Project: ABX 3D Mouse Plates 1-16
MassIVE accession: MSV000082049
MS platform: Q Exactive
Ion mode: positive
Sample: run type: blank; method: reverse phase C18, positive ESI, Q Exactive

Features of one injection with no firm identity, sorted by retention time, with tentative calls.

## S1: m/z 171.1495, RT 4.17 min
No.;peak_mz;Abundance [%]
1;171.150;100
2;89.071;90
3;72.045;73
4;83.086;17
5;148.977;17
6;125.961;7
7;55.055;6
Likely formula C9H18N2O ([M+H]+, ion C9H19N2O+). (p = 0.89).
Ranked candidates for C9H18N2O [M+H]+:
- 3-Cyclohexyl-1,1-dimethylurea, CN(C)C(=O)NC1CCCCC1, p=0.28
- something else, p=0.72
Fragment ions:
- m/z 171.150 C9H19N2O+ precursor
- m/z 89.071 C3H9N2O+ loss of C6H10
- m/z 83.086 C6H11+ loss of C3H8N2O
- m/z 72.045 C3H6NO+ loss of C6H13N
- m/z 55.055 C4H7+

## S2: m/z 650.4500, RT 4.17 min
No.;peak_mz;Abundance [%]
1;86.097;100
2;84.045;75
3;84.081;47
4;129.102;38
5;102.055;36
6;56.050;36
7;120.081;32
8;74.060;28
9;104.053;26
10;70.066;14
Low-mass fragments fit 120.081 C8H10N+, 102.055 C4H8NO2+, 86.097 C5H12N+, 84.081 C5H10N+, 84.045 C4H6NO+, 74.060 C3H8NO+, 70.066 C4H8N+, 56.050 C3H6N+. Commonly read as 120.081 (phenylalanine immonium), 86.097 (leucine or isoleucine immonium), 84.081 (lysine or pipecolate immonium), though other structures fit.

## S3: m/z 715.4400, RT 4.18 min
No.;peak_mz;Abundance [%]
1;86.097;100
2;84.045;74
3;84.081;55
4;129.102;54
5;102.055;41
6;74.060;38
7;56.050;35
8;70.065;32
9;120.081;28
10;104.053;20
Low-mass fragments fit 129.102 C6H13N2O+, 120.081 C8H10N+, 102.055 C4H8NO2+, 86.097 C5H12N+, 84.081 C5H10N+, 84.045 C4H6NO+, 74.060 C3H8NO+, 70.065 C4H8N+, 56.050 C3H6N+. Commonly read as 120.081 (phenylalanine immonium), 86.097 (leucine or isoleucine immonium), 84.081 (lysine or pipecolate immonium), though other structures fit.

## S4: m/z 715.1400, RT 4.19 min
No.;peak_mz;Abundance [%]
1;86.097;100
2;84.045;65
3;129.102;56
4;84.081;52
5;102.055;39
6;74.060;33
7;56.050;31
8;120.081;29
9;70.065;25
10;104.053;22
Low-mass fragments fit 129.102 C6H13N2O+, 120.081 C8H10N+, 102.055 C4H8NO2+, 86.097 C5H12N+, 84.081 C5H10N+, 84.045 C4H6NO+, 74.060 C3H8NO+, 70.065 C4H8N+, 56.050 C3H6N+. Commonly read as 120.081 (phenylalanine immonium), 86.097 (leucine or isoleucine immonium), 84.081 (lysine or pipecolate immonium), though other structures fit.

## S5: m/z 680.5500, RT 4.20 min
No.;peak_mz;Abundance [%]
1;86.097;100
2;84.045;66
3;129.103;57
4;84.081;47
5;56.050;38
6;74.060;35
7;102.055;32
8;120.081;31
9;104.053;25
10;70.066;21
Low-mass fragments fit 129.103 C6H13N2O+, 120.081 C8H10N+, 102.055 C4H8NO2+, 86.097 C5H12N+, 84.081 C5H10N+, 84.045 C4H6NO+, 74.060 C3H8NO+, 70.066 C4H8N+, 56.050 C3H6N+. Commonly read as 120.081 (phenylalanine immonium), 86.097 (leucine or isoleucine immonium), 84.081 (lysine or pipecolate immonium), though other structures fit.

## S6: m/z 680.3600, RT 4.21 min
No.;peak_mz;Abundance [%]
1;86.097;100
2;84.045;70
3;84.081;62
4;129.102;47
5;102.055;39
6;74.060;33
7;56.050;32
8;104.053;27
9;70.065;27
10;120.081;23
Low-mass fragments fit 120.081 C8H10N+, 102.055 C4H8NO2+, 86.097 C5H12N+, 84.081 C5H10N+, 84.045 C4H6NO+, 74.060 C3H8NO+, 70.065 C4H8N+, 56.050 C3H6N+. Commonly read as 120.081 (phenylalanine immonium), 86.097 (leucine or isoleucine immonium), 84.081 (lysine or pipecolate immonium), though other structures fit.

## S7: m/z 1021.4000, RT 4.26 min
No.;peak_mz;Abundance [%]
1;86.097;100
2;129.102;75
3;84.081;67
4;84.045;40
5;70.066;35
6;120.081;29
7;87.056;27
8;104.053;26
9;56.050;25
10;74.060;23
Low-mass fragments fit 129.102 C6H13N2O+, 120.081 C8H10N+, 87.056 C3H7N2O+, 86.097 C5H12N+, 84.081 C5H10N+, 84.045 C4H6NO+, 74.060 C3H8NO+, 70.066 C4H8N+, 56.050 C3H6N+. Commonly read as 120.081 (phenylalanine immonium), 86.097 (leucine or isoleucine immonium), 84.081 (lysine or pipecolate immonium), though other structures fit.

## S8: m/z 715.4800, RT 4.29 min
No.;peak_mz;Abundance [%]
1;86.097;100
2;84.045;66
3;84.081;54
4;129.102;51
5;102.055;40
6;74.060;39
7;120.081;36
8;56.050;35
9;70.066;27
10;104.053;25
Low-mass fragments fit 129.102 C6H13N2O+, 120.081 C8H10N+, 102.055 C4H8NO2+, 86.097 C5H12N+, 84.081 C5H10N+, 84.045 C4H6NO+, 74.060 C3H8NO+, 70.066 C4H8N+, 56.050 C3H6N+. Commonly read as 120.081 (phenylalanine immonium), 86.097 (leucine or isoleucine immonium), 84.081 (lysine or pipecolate immonium), though other structures fit.
